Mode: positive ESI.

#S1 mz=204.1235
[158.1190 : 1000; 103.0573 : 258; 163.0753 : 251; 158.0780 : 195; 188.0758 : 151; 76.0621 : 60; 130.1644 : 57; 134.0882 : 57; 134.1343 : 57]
The ion is C9H18NO4+. A better scan would help confirm this. Elutes at 154 s.

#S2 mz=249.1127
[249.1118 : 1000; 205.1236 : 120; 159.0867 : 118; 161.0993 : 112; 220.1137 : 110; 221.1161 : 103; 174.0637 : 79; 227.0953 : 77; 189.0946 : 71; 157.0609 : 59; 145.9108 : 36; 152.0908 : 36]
Tentative composition C14H17O4+. A better scan would help confirm this. Elutes at 160 s.

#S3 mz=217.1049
[217.1058 : 1000 precursor; 199.0962 : 153 C10H15O4+; 120.0788 : 142; 97.0628 : 135; 173.1156 : 133 C9H17O3+; 160.1141 : 119; 117.0553 : 114 C5H9O3+; 191.0983 : 108; 154.9917 : 101; 135.1155 : 43]
Tentative composition C10H17O5+. A better scan would help confirm this. (p = 0.72). Elutes at 161 s.
Chance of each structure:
- 0.27 Lactone G (AA-DEG), O=C1CCCCC(=O)OCCOCCO1 as [M+H]+
- 0.11 bis(2-hydroxyethyl) hexanedioate, O=C(CCCCC(=O)OCCO)OCCO as [M+H-H2O]+
- 0.62 none of these

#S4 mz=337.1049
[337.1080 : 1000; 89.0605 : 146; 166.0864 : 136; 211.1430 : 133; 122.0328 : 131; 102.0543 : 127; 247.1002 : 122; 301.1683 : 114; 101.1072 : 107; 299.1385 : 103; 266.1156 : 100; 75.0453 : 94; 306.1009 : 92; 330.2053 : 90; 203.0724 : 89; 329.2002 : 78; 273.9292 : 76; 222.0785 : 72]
By mass alone: 102.0543 C4H8NO2+, 101.1072 C5H13N2+, 89.0605 C4H9O2+. Often a marker: 89.0605 (polyethylene glycol unit); isomers are possible. No formula scored well. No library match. Elutes at 182 s.

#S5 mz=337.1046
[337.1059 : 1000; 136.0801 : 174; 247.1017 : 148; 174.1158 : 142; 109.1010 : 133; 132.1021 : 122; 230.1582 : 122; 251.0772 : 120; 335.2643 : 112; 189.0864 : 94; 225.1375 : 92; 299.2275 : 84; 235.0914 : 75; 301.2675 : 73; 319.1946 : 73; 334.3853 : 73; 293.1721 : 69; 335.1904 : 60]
The ion is C18H18NaO5+. Another ion of the same compound would help confirm this. Elutes at 203 s.

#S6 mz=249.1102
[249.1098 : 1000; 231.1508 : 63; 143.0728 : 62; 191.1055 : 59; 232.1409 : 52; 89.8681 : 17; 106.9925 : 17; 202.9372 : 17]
Tentative composition C12H18NaO4+. A better scan would help confirm this. Elutes at 221 s.

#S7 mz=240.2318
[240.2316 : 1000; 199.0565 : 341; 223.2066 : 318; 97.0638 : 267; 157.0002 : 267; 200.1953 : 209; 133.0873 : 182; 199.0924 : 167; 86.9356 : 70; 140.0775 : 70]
Tentative composition C15H30NO+. Elutes at 222 s.

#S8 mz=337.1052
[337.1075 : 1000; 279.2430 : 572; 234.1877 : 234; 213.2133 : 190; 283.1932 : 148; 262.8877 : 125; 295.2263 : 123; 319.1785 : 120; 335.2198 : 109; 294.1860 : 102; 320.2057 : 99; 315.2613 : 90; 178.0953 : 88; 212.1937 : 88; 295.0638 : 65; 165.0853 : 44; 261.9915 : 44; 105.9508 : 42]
Tentative composition C18H18NaO5+. Another ion of the same compound would help confirm this. Elutes at 240 s.

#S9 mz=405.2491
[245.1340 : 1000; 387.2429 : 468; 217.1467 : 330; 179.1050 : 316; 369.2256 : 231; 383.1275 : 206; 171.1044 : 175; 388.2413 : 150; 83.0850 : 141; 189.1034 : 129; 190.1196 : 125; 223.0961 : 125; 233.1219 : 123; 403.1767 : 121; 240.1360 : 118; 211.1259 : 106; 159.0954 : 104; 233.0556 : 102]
The ion is C20H37O8+. A better scan would help confirm this. Much of the strong signal is not assigned to this ion. Elutes at 247 s.

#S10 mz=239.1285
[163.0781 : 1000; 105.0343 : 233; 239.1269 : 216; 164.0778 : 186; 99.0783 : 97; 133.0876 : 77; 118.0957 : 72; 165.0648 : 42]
Tentative composition C13H19O4+. A better scan would help confirm this. Much of the strong signal is not assigned to this ion. Elutes at 248 s.

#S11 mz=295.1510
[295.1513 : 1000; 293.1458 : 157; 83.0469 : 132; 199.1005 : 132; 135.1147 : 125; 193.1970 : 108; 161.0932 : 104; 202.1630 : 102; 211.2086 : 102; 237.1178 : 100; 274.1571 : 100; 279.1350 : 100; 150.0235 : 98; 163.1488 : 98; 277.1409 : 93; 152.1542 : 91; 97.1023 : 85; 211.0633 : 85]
Losses from the precursor: H2O to 277.1409. By mass alone: 163.1488 C12H19+, 97.1023 C7H13+. No formula scored well. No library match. Elutes at 259 s.

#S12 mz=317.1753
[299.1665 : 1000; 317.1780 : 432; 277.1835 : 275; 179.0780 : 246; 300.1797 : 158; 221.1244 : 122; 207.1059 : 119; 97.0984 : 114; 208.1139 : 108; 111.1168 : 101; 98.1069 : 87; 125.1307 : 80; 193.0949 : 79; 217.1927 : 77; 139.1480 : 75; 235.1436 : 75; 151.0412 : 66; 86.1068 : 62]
Likely formula C19H24O4 ([M+H]+, ion C19H25O4+). Elutes at 273 s.

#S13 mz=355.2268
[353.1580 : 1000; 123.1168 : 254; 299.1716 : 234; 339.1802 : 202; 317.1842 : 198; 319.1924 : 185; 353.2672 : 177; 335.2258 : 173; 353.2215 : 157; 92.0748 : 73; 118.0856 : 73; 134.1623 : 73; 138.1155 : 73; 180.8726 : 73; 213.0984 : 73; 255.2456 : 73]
By mass alone: 123.1168 C9H15+, 118.0856 C5H12NO2+. No formula scored well. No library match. Elutes at 278 s.

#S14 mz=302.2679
[266.2488 : 1000 C17H32NO+; 302.2708 : 470 precursor; 284.2612 : 417; 236.2393 : 240; 184.1824 : 139; 129.0724 : 131; 267.2538 : 129; 151.1505 : 120; 235.2245 : 117; 107.0731 : 110; 109.0658 : 109 C7H9O+; 200.1972 : 103; 221.2381 : 93; 253.0449 : 93; 285.2657 : 91; 104.9569 : 80; 219.2121 : 80 C16H27+; 265.2219 : 80]
Tentative composition C17H36NO3+. (p = 0.69). Elutes at 291 s.

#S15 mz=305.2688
[151.0961 : 1000 C6H15O4+; 89.0602 : 480; 305.2698 : 448 precursor; 133.0858 : 272; 85.1034 : 161; 107.0674 : 131; 193.0878 : 125; 199.2078 : 105; 97.1009 : 96 C7H13+; 179.0766 : 92; 139.1484 : 88 C10H19+; 207.1047 : 86; 111.1182 : 85; 152.1027 : 60; 151.0354 : 52; 99.1186 : 43; 84.0848 : 40; 165.0576 : 40]
Likely formula C17H36O4 ([M+H]+, ion C17H37O4+). A better scan would help confirm this. (p = 0.87). Elutes at 320 s.
Chance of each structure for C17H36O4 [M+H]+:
- 0.24 2-[2-(2-undecoxyethoxy)ethoxy]ethanol, CCCCCCCCCCCOCCOCCOCCO
- 0.05 2-[2-[2-(3-methyldecoxy)ethoxy]ethoxy]ethanol, CCCCCCCC(C)CCOCCOCCOCCO
- 0.04 2-[2-(2-undecan-5-yloxyethoxy)ethoxy]ethanol, CCCCCCC(CCCC)OCCOCCOCCO
- 0.03 2-[2-[2-(2-methyldecoxy)ethoxy]ethoxy]ethanol, CCCCCCCCC(C)COCCOCCOCCO
- 0.64 none of these

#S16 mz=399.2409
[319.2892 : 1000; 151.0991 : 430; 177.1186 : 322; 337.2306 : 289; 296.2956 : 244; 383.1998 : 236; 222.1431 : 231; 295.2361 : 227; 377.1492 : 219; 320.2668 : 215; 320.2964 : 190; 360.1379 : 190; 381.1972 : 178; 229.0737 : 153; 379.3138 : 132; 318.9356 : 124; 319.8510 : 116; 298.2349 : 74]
The ion is C18H39O7S+. A better scan would help confirm this. Much of the strong signal is not assigned to this ion. Elutes at 340 s.

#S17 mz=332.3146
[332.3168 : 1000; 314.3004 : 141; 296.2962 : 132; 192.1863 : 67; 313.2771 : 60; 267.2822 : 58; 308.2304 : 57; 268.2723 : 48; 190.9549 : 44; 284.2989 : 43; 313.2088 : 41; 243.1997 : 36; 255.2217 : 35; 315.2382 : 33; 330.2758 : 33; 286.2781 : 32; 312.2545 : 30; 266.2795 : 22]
Tentative composition C19H42NO3+. A better scan would help confirm this. Elutes at 342 s.

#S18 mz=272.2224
[90.0557 : 1000 C3H8NO2+; 272.2220 : 520 precursor; 237.2232 : 191; 235.2029 : 176; 95.0870 : 126; 255.2370 : 118; 199.1643 : 114; 171.1393 : 105; 193.2052 : 92; 91.0525 : 90; 125.0947 : 90 C8H13O+; 85.0992 : 87; 183.1731 : 85 C12H23O+; 135.1155 : 76 C10H15+; 123.1186 : 67; 213.1634 : 65; 139.1058 : 61; 109.0989 : 57]
Likely formula C15H29NO3 ([M+H]+, ion C15H30NO3+). Likely class: Carboxylic acids and derivatives. (p = 0.97). Elutes at 344 s.
Chance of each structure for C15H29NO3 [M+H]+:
- 0.30 2-(dodecanoylamino)propanoic acid, CCCCCCCCCCCC(=O)NC(C)C(=O)O
- 0.05 N-Dodecanoyl-N-methylglycine, CCCCCCCCCCCC(=O)N(C)CC(=O)O
- 0.65 none of these

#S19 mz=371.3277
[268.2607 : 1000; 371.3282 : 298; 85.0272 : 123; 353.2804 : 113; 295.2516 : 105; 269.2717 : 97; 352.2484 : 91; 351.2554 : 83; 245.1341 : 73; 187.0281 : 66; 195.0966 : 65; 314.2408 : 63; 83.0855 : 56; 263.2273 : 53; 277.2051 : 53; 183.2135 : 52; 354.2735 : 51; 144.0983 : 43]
Tentative composition C21H43N2O3+. A better scan would help confirm this. Much of the strong signal is not assigned to this ion. Elutes at 346 s.

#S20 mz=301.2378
[209.1910 : 1000 C14H25O+; 191.1800 : 861 C14H23+; 283.2280 : 841 C17H31O3+; 301.2359 : 557 precursor; 227.1991 : 439 C14H27O2+; 95.0866 : 312 C7H11+; 210.1892 : 241; 135.1174 : 199 C10H15+; 121.1028 : 175; 97.1038 : 153; 109.1016 : 131 C8H13+; 93.0680 : 104; 192.1859 : 103; 284.2222 : 85; 111.1178 : 84 C8H15+; 123.1131 : 73; 125.0956 : 72 C8H13O+; 244.2058 : 72]
Likely formula C17H32O4 ([M+H]+, ion C17H33O4+). Likely class: Glycerolipids. (p = 0.83). Elutes at 359 s.

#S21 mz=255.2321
[237.2209 : 1000 C16H29O+; 219.2099 : 854 C16H27+; 255.2324 : 464 precursor; 139.1107 : 197 C9H15O+; 123.1149 : 174; 153.1280 : 152 C10H17O+; 95.0841 : 125 C7H11+; 125.0979 : 109; 185.1489 : 104; 135.1185 : 97; 199.1682 : 97 C12H23O2+; 85.1038 : 92; 152.1578 : 88; 157.1241 : 82; 149.1316 : 76; 143.1084 : 76; 238.2168 : 75; 138.1307 : 73]
Likely formula C16H30O2 ([M+H]+, ion C16H31O2+). (p = 0.71). Elutes at 360 s.

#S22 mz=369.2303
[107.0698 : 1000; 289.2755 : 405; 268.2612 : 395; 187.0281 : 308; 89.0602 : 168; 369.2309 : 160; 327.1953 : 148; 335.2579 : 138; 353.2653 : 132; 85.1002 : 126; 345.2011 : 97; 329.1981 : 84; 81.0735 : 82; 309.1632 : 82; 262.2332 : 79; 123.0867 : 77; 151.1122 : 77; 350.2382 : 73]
Losses from the precursor: SO3 to 289.2755. By mass alone: 151.1122 C10H15O+, 107.0698 C4H11O3+, 89.0602 C4H9O2+, 85.1002 C6H13+. Often a marker: 89.0602 (polyethylene glycol unit); isomers are possible. No formula scored well. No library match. Elutes at 360 s.

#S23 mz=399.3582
[296.2949 : 1000 C19H38NO+; 399.3585 : 327 precursor; 297.2964 : 173; 298.2968 : 36]
Likely pendecamaine, CCCCCCCCCCCCCCCC(=O)NCCC[N+](C)(C)CC(=O)[O-] or a close isomer (C23H46N2O3, [M+H]+). Likely class: Carboxylic acids and derivatives. (p = 0.80). Elutes at 362 s.
Chance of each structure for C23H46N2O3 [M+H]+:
- 0.80 pendecamaine, CCCCCCCCCCCCCCCC(=O)NCCC[N+](C)(C)CC(=O)[O-]
- 0.20 none of these

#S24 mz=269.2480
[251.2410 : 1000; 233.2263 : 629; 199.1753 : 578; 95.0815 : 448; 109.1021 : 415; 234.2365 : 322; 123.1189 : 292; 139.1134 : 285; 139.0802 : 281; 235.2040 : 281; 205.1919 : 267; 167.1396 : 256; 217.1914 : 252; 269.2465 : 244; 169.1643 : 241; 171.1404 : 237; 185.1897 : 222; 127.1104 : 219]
Tentative composition C17H33O2+. Much of the strong signal is not assigned to this ion. Elutes at 363 s.

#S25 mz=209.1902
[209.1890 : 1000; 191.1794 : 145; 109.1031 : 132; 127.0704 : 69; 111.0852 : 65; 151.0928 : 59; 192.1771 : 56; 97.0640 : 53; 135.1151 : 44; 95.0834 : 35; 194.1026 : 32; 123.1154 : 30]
Likely formula C14H24O ([M+H]+, ion C14H25O+). Elutes at 365 s.

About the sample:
Organism or sample type: Homo sapiens
MS platform: maXis
Preparation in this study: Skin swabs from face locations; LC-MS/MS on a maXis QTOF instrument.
Time: day 14, 0 hours after use
Treatment: Colgate facial cleanser
Material: facial skin swab
Project: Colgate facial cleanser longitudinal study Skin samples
